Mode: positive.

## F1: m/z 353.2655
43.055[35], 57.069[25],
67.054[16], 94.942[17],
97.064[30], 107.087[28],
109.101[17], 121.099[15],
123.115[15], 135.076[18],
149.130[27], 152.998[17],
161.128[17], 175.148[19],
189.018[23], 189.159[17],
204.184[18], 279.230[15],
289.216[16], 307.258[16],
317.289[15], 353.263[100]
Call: Mass differences fit HCl to 317.289. Low-mass fragments fit 109.101 C8H13+, 97.064 C6H9O+, 67.054 C5H7+.

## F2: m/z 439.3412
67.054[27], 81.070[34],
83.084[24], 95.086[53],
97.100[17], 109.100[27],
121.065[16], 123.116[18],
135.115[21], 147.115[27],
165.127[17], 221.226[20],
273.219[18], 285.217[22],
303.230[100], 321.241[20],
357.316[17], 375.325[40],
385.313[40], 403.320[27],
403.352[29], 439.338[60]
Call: Mass differences fit 2 H2O to 403.320, CH2O2 + H2O to 375.325. Low-mass fragments fit 165.127 C11H17O+, 121.065 C8H9O+, 95.086 C7H11+, 81.070 C6H9+, 67.054 C5H7+.

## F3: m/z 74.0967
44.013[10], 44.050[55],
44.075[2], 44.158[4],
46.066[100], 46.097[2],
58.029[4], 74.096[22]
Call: Best ion formula, uncertain: C4H12N+.

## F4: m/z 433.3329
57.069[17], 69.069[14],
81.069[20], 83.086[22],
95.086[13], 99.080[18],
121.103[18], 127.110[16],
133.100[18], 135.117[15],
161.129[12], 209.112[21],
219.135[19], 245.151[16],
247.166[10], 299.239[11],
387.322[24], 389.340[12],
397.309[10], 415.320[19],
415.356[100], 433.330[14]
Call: Low-mass fragments fit 99.080 C6H11O+, 81.069 C6H9+, 69.069 C5H9+, 57.069 C4H9+.

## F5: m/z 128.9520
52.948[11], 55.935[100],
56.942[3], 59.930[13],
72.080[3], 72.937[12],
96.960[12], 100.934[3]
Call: Reads as inorganic or metal-containing ion.

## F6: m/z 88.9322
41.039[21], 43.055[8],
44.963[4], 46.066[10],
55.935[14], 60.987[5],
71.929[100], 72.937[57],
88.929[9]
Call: Reads as inorganic or metal-containing ion.

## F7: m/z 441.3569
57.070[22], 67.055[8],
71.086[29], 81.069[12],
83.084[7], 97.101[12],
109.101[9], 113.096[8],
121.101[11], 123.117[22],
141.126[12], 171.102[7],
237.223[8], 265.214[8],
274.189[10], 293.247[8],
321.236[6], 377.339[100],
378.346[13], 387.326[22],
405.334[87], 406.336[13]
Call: Best ion formula, uncertain: C26H49O5+. Another ion of the same compound would help confirm this.

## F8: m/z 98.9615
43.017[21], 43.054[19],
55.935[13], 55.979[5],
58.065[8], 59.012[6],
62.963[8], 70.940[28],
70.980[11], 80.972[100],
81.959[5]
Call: Reads as inorganic or metal-containing ion.

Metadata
Source: Homo sapiens
Acquired on: 6545 Q-TOF LC/MS
Project: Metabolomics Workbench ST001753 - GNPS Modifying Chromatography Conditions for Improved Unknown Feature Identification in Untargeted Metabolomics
